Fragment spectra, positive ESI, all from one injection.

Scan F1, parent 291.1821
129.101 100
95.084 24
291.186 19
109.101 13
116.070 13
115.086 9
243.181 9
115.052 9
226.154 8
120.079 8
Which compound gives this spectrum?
Fragments with one fitting formula: 116.070 C5H10NO2+, 115.086 C5H11N2O+. Observed at 421 s.

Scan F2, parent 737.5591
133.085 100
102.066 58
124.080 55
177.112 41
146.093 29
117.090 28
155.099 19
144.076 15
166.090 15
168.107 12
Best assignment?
Ion formula probably C40H78N2NaO8+. Another ion of the same compound would help confirm this. Observed at 660 s.
Peak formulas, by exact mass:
146.093 = C8H13NNa+
144.076 = C8H11NNa+
117.090 = C6H13O2+

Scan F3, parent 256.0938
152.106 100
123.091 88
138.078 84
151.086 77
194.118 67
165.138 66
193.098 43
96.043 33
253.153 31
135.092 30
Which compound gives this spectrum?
Ion formula probably C10H19NNaO3S+. Another ion of the same compound would help confirm this. Much of the strong signal is not assigned to this ion. Observed at 327 s.

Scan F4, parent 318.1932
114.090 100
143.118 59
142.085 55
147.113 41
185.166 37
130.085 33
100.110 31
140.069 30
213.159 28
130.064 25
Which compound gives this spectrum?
Fragments with one fitting formula: 100.110 C6H14N+. Observed at 315 s.

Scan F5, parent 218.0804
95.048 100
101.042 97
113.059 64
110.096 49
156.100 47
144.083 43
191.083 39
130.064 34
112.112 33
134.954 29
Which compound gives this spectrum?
Ion formula probably C12H12NO3+. Much of the strong signal is not assigned to this ion. Observed at 340 s.

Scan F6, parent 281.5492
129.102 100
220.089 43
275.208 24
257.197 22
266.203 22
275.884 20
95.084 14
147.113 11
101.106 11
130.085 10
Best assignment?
Unassigned. Observed at 355 s.

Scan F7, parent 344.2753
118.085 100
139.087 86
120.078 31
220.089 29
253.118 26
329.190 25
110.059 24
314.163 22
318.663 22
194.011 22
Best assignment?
Ion formula probably C19H38NO4+. This scan alone may not settle the call. Much of the strong signal is not assigned to this ion. Observed at 638 s.

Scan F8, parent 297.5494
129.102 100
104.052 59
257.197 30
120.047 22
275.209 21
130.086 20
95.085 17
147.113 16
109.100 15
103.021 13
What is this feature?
No confident match or formula. Observed at 363 s.

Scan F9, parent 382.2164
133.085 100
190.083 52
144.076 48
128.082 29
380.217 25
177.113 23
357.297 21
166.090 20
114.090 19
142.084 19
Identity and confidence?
Not annotated. Observed at 326 s.

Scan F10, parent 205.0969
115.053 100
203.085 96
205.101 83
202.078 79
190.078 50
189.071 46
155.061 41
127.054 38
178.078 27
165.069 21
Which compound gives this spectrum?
Ion formula probably C16H13+. Observed at 525 s.
Peak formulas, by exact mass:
205.101 = C16H13+ precursor
189.071 = C15H9+ loss of CH4
165.069 = C13H9+ loss of C3H4
127.054 = C10H7+ loss of C6H6
115.053 = C9H7+ loss of C7H6

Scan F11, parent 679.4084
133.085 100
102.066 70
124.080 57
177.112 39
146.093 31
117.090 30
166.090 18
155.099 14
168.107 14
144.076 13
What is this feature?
[M+H]+ of C30H62O16; probably HO-PEG15-OH, OCCOCCOCCOCCOCCOCCOCCOCCOCCOCCOCCOCCOCCOCCOCCO or a near isomer. Observed at 590 s.
Peak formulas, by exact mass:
177.112 = C8H17O4+
133.085 = C6H13O3+
117.090 = C6H13O2+
Ranked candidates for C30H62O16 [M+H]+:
HO-PEG15-OH, OCCOCCOCCOCCOCCOCCOCCOCCOCCOCCOCCOCCOCCOCCOCCO 0.30
other 0.70

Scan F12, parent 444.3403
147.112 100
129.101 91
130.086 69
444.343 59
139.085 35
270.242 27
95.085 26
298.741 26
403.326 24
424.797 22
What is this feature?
Unassigned. Observed at 459 s.

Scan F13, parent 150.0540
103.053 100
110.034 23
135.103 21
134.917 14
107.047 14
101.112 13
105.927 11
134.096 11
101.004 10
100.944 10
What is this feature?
Ion formula probably C8H8NO2+. Observed at 589 s.

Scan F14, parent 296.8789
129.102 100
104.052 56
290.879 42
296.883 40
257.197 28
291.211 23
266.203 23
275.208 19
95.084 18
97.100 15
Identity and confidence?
No confident match or formula. Observed at 392 s.

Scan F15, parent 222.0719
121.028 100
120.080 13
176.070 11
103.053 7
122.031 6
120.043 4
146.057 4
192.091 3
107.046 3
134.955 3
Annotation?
Ion C11H12NO4+, likely [M+H]+ of C11H11NO4; structure open. Observed at 313 s.
Peak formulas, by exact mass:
176.070 = C10H10NO2+ loss of CH2O2
121.028 = C7H5O2+
120.080 = C8H10N+
120.043 = C7H6NO+
103.053 = C8H7+

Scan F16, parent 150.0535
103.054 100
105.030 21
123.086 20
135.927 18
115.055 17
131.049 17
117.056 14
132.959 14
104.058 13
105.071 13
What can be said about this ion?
Ion formula probably C8H8NO2+. Much of the strong signal is not assigned to this ion. Observed at 555 s.

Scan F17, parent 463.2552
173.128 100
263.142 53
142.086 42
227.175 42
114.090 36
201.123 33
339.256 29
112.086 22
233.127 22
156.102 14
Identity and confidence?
Ion C20H39N4O6S+, likely [M+H]+ of C20H38N4O6S; structure open. This scan alone may not settle the call. Observed at 319 s.
Peak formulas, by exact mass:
263.142 = C11H23N2O3S+
233.127 = C13H17N2O2+
227.175 = C12H23N2O2+
201.123 = C9H17N2O3+
173.128 = C8H17N2O2+
156.102 = C8H14NO2+
142.086 = C7H12NO2+
114.090 = C6H12NO+
112.086 = C5H10N3+
Ranked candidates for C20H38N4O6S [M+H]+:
CSCCC(NC(=O)C(CC(C)C)NC(=O)C(NC(=O)C(N)C(C)O)C(C)C)C(=O)O (in silico) 0.12
CCC(C)C(NC(=O)C(NC(=O)C(N)C(C)O)C(C)C)C(=O)NC(CCSC)C(=O)O (in silico) 0.04
other 0.84

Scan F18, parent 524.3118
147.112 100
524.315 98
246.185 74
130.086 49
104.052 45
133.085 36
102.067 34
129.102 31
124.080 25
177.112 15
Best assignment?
Tentative formulas, best first: C27H46N3O5S+, score 0.27. Observed at 462 s.

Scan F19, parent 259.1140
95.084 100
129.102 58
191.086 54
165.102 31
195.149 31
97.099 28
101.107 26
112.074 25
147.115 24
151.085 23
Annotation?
Fragments with one fitting formula: 101.107 C5H13N2+, 97.099 C7H13+. Observed at 453 s.

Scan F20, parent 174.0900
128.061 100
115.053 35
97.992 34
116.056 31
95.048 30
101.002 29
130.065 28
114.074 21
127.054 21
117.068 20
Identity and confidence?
Ion C11H12NO+, likely [M+H]+ of C11H11NO; structure open. Observed at 330 s.

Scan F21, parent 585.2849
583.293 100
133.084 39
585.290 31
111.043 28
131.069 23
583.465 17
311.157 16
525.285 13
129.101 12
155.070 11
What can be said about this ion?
Not annotated. Observed at 299 s.

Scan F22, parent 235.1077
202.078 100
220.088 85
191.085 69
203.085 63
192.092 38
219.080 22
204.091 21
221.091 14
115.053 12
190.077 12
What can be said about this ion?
Ion formula C17H15O+; adduct and structure open. This scan alone may not settle the call. Observed at 576 s.
Peak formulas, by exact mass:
219.080 = C16H11O+ loss of CH4
203.085 = C16H11+ loss of CH4O
191.085 = C15H11+ loss of C2H4O
115.053 = C9H7+

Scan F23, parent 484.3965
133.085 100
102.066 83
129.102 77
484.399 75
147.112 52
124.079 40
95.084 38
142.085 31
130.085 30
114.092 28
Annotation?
Unassigned. Observed at 465 s.

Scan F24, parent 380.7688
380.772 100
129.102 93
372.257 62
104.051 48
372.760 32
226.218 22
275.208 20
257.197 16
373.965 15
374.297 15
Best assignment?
No annotation. Observed at 426 s.

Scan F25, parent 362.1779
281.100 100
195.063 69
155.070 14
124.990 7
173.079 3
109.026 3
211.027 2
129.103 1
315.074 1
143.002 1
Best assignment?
Tentatively CC1CC(=O)OC(C)CC(=O)OC(C)CC(=O)OC(C)CC(=O)O1 (C16H24O8, [M+NH4]+). Another ion of the same compound would help confirm this. Observed at 454 s.
Peak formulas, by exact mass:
281.100 = C14H17O6+ loss of C2H11NO2
195.063 = C10H11O4+
155.070 = C8H11O3+

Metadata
Organism or sample type: Photorhabdus or Xenorhabdus
Acquired on: impact
Study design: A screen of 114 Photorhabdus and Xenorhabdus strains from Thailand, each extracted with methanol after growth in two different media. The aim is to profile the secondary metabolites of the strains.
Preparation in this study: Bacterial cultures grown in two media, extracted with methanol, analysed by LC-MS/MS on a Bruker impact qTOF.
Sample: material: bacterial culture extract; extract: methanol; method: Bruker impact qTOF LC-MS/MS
Dataset: PhotoXeno Thai screen
